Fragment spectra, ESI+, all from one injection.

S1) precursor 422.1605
strong (>30%): 76.023 84.046 85.039 [C3H5N2O+] 97.068 142.033 179.058 233.063 308.093
medium (5-30%): 76.042 79.056 80.051 [C5H6N+] 86.992 95.044 111.028 113.021 114.038 [C5H8NS+] 114.062 116.016 [C4H6NOS+] 135.058 [C4H11N2OS+] 136.068 141.052 [C2H9N2O5+] 154.066 [C11H8N+] 155.052 [C8H11OS+] 162.024 170.027 [C7H8NO2S+] 177.035 181.048 188.056 [C7H10NO5+] 189.033 191.050 216.044 227.104 245.064 288.066 322.099 404.151 [C16H26N3O7S+ (H2O lost)]
ID: Best ion formula, uncertain: C16H28N3O8S+. This scan alone may not settle the call. (p = 0.72).
Possible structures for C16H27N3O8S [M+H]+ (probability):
CCC(O)C(CC=O)SCC(NC(=O)CCC(N)C(=O)O)C(=O)NCC(=O)O (in silico): 0.08
COC(=O)C(CCC(=O)NC(CS)C(=O)NCC(=O)O)NC(=O)OC(C)(C)C: 0.03
none of these: 0.89

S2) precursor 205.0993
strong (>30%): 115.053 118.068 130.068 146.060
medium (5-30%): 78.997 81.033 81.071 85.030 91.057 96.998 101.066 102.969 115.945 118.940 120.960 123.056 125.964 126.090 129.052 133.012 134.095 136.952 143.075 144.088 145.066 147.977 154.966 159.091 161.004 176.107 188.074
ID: Best ion formula, uncertain: C11H13N2O2+. Much of the strong signal is not assigned to this ion.

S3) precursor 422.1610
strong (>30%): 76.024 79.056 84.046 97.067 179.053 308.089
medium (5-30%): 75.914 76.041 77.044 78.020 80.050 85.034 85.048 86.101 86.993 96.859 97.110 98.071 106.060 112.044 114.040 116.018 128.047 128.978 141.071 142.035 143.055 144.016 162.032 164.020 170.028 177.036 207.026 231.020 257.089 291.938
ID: Best ion formula, uncertain: C16H28N3O8S+. This scan alone may not settle the call.

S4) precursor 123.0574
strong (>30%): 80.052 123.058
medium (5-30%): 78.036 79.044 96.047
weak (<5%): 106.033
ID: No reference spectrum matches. No confident formula. Losses from the precursor: HCN to 96.047, HNCO to 80.052, CH3NO to 78.036.

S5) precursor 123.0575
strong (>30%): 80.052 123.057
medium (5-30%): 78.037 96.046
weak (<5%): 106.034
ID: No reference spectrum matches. No confident formula. Losses from the precursor: HCN to 96.046, HNCO to 80.052, CH3NO to 78.037.

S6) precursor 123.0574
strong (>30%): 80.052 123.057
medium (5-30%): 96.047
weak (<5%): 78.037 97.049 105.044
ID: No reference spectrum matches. No confident formula. Losses from the precursor: HCN to 96.047, HNCO to 80.052.

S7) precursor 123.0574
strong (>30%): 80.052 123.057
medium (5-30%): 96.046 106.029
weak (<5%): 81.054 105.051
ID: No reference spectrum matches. No confident formula. Losses from the precursor: HCN to 96.046, HNCO to 80.052. Fragments with one fitting formula: 96.046 C5H6NO+.

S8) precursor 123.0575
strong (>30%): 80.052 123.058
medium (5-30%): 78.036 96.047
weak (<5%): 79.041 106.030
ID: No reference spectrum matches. No confident formula. Losses from the precursor: HCN to 96.047, HNCO to 80.052, CH3NO to 78.036.

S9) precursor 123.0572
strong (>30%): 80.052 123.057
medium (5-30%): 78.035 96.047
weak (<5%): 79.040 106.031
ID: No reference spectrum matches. No confident formula. Losses from the precursor: HCN to 96.047, HNCO to 80.052, CH3NO to 78.035.

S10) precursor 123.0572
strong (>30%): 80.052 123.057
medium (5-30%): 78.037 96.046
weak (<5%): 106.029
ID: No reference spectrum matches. No confident formula. Losses from the precursor: HCN to 96.046, HNCO to 80.052.

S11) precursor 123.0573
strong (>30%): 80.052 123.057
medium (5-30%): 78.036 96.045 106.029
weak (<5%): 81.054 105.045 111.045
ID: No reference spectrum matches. No confident formula. Losses from the precursor: HNCO to 80.052, CH3NO to 78.036.

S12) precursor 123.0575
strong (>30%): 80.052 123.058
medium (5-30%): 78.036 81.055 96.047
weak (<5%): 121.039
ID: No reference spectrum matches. No confident formula. Losses from the precursor: HCN to 96.047, HNCO to 80.052, CH3NO to 78.036.

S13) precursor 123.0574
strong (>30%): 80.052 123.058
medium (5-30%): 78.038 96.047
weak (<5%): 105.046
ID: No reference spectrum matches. No confident formula. Losses from the precursor: HCN to 96.047, HNCO to 80.052.

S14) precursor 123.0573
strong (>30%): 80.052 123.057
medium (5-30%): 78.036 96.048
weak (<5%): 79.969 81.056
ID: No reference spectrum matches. No confident formula. Losses from the precursor: HCN to 96.048, HNCO to 80.052, CH3NO to 78.036.

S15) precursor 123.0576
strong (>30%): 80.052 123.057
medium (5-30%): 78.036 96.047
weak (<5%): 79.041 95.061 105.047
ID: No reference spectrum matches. No confident formula. Losses from the precursor: HCN to 96.047, HNCO to 80.052, CH3NO to 78.036.

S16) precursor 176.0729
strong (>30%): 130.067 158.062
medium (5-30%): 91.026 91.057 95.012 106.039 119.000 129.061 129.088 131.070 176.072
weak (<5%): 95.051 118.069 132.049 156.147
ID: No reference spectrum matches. No confident formula. Losses from the precursor: H2O to 158.062, CH2O2 to 130.067.

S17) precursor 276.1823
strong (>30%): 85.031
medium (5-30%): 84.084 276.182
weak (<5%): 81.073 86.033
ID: Best ion formula, uncertain: C13H26NO5+. Much of the strong signal is not assigned to this ion.

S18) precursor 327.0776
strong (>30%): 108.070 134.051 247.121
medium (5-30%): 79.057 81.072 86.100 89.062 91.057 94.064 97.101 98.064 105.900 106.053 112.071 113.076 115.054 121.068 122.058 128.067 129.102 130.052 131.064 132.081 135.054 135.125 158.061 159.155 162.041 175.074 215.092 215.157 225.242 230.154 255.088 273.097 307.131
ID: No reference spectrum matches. No confident formula. Losses from the precursor: SO3 to 247.121. Fragments with one fitting formula: 132.081 C9H10N+, 97.101 C7H13+.

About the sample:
Organism: Mus musculus
Acquired on: maXis
Study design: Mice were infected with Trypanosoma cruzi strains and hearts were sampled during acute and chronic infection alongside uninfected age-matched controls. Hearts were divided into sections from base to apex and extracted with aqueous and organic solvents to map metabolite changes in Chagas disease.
Material: heart tissue
Health: acute Trypanosoma cruzi infection (Chagas disease)
Project: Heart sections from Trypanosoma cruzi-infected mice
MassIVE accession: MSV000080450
